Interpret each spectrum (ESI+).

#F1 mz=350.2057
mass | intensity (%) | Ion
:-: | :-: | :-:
70.065 | 100 | C4H8N+
72.081 | 17 | C4H10N+
84.081 | 15 | C5H10N+
86.097 | 79 | C5H12N+
120.081 | 20 | C8H10N+
136.076 | 25 | C8H10NO+
143.118 | 84 | C7H15N2O+
157.097 | 55 | C7H13N2O2+
165.055 | 21 | C9H9O3+
173.129 | 32 | C8H17N2O2+
182.082 | 31 | C9H12NO3+
185.092 | 20 | C8H13N2O3+
263.139 | 33 | C14H19N2O3+ (C2H10NNaO lost)
350.206 | 41 | precursor
Assignment: Ion formula probably C16H29N3NaO4+. Another ion of the same compound would help confirm this. Observed at 2.2 min.

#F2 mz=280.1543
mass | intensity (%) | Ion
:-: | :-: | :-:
55.055 | 9 | C4H7+
70.065 | 3 | C4H8N+
86.097 | 4 | C5H12N+
96.044 | 3 | C5H6NO+
101.060 | 14 | C5H9O2+
136.076 | 13 | C8H10NO+
148.076 | 4 | C9H10NO+
165.066 | 7 | 
180.102 | 41 | C10H14NO2+
181.106 | 5 | 
236.139 | 4 | 
263.139 | 3 | 
264.123 | 3 | C14H18NO4+ (CH4 lost)
280.154 | 100 | precursor
Assignment: Ion formula C15H22NO4+; adduct and structure open. A better scan would help confirm this. Observed at 2.2 min.

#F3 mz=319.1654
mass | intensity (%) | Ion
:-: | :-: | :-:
70.065 | 13 | C4H8N+
72.081 | 5 | C4H10N+
84.081 | 4 | C5H10N+
86.097 | 10 | C5H12N+
113.071 | 4 | C5H9N2O+
127.087 | 14 | C6H11N2O+
143.118 | 7 | C7H15N2O+
150.059 | 4 | 
155.082 | 8 | C7H11N2O2+
159.113 | 5 | C7H15N2O2+
173.129 | 8 | C8H17N2O2+
203.094 | 3 | C12H13NO2+•
219.113 | 16 | C12H15N2O2+
319.165 | 100 | precursor
Assignment: Ion C17H23N2O4+, likely [M+H]+ of C17H22N2O4; structure open. A better scan would help confirm this. Observed at 2.2 min.

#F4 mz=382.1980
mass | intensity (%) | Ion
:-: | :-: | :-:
60.045 | 4 | C2H6NO+
70.065 | 6 | C4H8N+
72.081 | 4 | C4H10N+
84.081 | 5 | C5H10N+
86.097 | 30 | C5H12N+
87.055 | 8 | C3H7N2O+
114.103 | 4 | 
128.107 | 3 | 
136.076 | 11 | C8H10NO+
165.055 | 8 | C9H9O3+
173.129 | 100 | C8H17N2O2+
174.132 | 9 | 
182.082 | 15 | C9H12NO3+
201.124 | 19 | C9H17N2O3+
Assignment: Ion C18H28N3O6+, likely [M+H]+ of C18H27N3O6; structure open. Observed at 2.2 min.
Structure candidates for C18H27N3O6 [M+H]+, most likely first: Ser-Leu-Tyr, CC(C)CC(NC(=O)C(N)CO)C(=O)NC(Cc1ccc(O)cc1)C(=O)O (0.30); Ser-Ile-Tyr, CCC(C)C(NC(=O)C(N)CO)C(=O)NC(Cc1ccc(O)cc1)C(=O)O (0.12); not listed (0.58)

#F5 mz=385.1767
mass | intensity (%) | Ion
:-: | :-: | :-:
70.065 | 33 | C4H8N+
72.081 | 22 | C4H10N+
84.081 | 17 | C5H10N+
86.097 | 42 | C5H12N+
98.097 | 15 | C6H12N+
101.060 | 9 | C5H9O2+
112.112 | 28 | C7H14N+
130.087 | 10 | C6H12NO2+
136.076 | 14 | C8H10NO+
173.129 | 15 | C8H17N2O2+
211.181 | 23 | 
283.085 | 9 | C16H13NO4+•
324.147 | 20 | C19H20N2O3+•
385.176 | 100 | precursor
Assignment: Ion C21H25N2O5+, likely [M+H]+ of C21H24N2O5; structure open. A better scan would help confirm this. Observed at 2.2 min.
Structure candidates for C21H21NO5 [M+NH4]+, most likely first: (4-oxo-3-phenoxychromen-7-yl) 2-amino-3-methylpentanoate, CCC(C)C(N)C(=O)Oc1ccc2c(=O)c(Oc3ccccc3)coc2c1 (0.11); not listed (0.89)

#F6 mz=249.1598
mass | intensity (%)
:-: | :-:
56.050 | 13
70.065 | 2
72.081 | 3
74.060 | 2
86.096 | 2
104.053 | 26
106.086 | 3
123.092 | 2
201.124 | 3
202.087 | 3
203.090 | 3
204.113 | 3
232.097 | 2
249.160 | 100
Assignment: Ion formula probably C14H21N2O2+. A better scan would help confirm this. Observed at 2.3 min.

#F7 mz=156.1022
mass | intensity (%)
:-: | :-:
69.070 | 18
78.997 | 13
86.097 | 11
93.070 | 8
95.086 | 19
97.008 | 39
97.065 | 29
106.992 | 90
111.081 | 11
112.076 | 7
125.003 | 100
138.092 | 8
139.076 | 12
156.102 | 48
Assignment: Ion C8H14NO2+, likely [M+H]+ of C8H13NO2; structure open. Much of the strong signal is not assigned to this ion. Observed at 2.3 min.

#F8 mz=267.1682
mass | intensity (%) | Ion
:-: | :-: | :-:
70.065 | 12 | C4H8N+
84.081 | 17 | C5H10N+
120.081 | 20 | C8H10N+
124.076 | 12 | C7H10NO+
137.108 | 14 | C8H13N2+
148.112 | 35 | C10H14N+
154.084 | 19 | C6H13NNaO2+
192.102 | 15 | 
204.138 | 13 | 
205.134 | 22 | 
233.128 | 17 | 
250.107 | 13 | 
251.139 | 17 | 
267.168 | 100 | precursor
Assignment: Ion formula C12H24N2NaO3+; adduct and structure open. A better scan would help confirm this. Observed at 2.3 min.
Structure candidates for C12H24N2O3 [M+Na]+, most likely first: Leucylleucine, CC(C)CC(N)C(=O)NC(CC(C)C)C(=O)O (0.09); H-Ile-Leu-OH, CCC(C)C(N)C(=O)NC(CC(C)C)C(=O)O (0.05); Isoleucylisoleucine, CCC(C)C(N)C(=O)NC(C(=O)O)C(C)CC (0.04); H-Leu-Ile-OH, CCC(C)C(NC(=O)C(N)CC(C)C)C(=O)O (0.03); not listed (0.79)

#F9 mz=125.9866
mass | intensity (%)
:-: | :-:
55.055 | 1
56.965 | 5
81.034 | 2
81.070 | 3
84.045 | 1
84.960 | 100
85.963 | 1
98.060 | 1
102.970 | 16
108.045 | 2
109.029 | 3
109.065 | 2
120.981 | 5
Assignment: Reads as calcium adduct ion (CaC3H4NO2+). Observed at 2.3 min.

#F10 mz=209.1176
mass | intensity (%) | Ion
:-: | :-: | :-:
93.070 | 29 | C7H9+
107.086 | 29 | C8H11+
110.060 | 40 | 
124.040 | 59 | 
131.086 | 69 | C10H11+ (C2H6O3 lost)
145.101 | 34 | C11H13+ (CH2O2 + H2O lost)
149.096 | 75 | C10H13O+ (C2H4O2 lost)
150.092 | 100 | 
163.112 | 35 | C11H15O+ (CH2O2 lost)
164.107 | 29 | 
168.102 | 41 | 
191.082 | 41 | 
191.107 | 61 | C12H15O2+ (H2O lost)
209.118 | 70 | precursor
Assignment: Ion formula C12H17O3+; adduct and structure open. Observed at 2.3 min.

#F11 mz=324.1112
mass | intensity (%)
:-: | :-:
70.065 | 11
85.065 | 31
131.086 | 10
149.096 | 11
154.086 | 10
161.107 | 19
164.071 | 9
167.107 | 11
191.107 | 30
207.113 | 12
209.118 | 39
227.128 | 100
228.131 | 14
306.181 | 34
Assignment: Small ions: 167.107 C10H15O2+, 161.107 C10H13N2+, 154.086 C8H12NO2+, 149.096 C10H13O+, 131.086 C10H11+, 85.065 C5H9O+, 70.065 C4H8N+. Observed at 2.3 min.

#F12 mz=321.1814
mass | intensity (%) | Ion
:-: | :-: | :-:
55.055 | 4 | C4H7+
70.065 | 10 | C4H8N+
72.081 | 4 | C4H10N+
84.081 | 4 | C5H10N+
86.097 | 10 | C5H12N+
101.060 | 7 | C5H9O2+
116.071 | 6 | C5H10NO2+
127.087 | 4 | C6H11N2O+
131.053 | 6 | 
154.086 | 4 | C8H12NO2+
164.070 | 6 | C9H10NO2+
221.129 | 17 | C12H17N2O2+
231.113 | 7 | C13H15N2O2+ (C4H10O2 lost)
321.181 | 100 | precursor
Assignment: Ion formula probably C17H25N2O4+. Another ion of the same compound would help confirm this. Observed at 2.3 min.

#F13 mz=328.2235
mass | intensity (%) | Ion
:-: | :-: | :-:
70.065 | 100 | C4H8N+
72.081 | 14 | C4H10N+
86.097 | 31 | C5H12N+
120.081 | 5 | C8H10N+
169.134 | 14 | C9H17N2O+
183.150 | 16 | C10H19N2O+
185.165 | 8 | C10H21N2O+
197.129 | 5 | C10H17N2O2+
211.144 | 13 | C11H19N2O2+
215.139 | 83 | C10H19N2O3+
216.143 | 9 | 
229.155 | 12 | C11H21N2O3+ (C5H9NO lost)
249.110 | 6 | 
328.223 | 14 | precursor
Assignment: Tentatively CCC(C)C(NC(=O)C1CCCN1C(=O)C(N)C(C)C)C(=O)O or a related isomer (C16H29N3O4, [M+H]+). Observed at 2.3 min.
Structure candidates for C16H29N3O4 [M+H]+, most likely first: Ile-Pro-Val, CCC(C)C(N)C(=O)N1CCCC1C(=O)NC(C(=O)O)C(C)C (0.28); Leu-Pro-Val, CC(C)CC(N)C(=O)N1CCCC1C(=O)NC(C(=O)O)C(C)C (0.10); CCC(C)C(NC(=O)C1CCCN1C(=O)C(N)C(C)C)C(=O)O (0.03); not listed (0.59)

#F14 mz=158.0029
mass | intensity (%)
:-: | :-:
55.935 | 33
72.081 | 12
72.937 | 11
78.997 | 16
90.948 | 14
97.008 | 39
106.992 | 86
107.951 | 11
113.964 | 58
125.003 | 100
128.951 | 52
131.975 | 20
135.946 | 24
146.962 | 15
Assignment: Reads as iron adduct ion (FeC5H10O2+). A better scan would help confirm this. Observed at 2.3 min.

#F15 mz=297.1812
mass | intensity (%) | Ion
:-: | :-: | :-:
55.055 | 2 | 
80.050 | 12 | C5H6N+
101.060 | 6 | C5H9O2+
118.086 | 1 | 
120.081 | 2 | 
150.092 | 2 | 
180.102 | 100 | C10H14NO2+
181.106 | 11 | 
297.181 | 4 | precursor
Assignment: Ion formula probably C15H25N2O4+. Another ion of the same compound would help confirm this. Observed at 2.3 min.
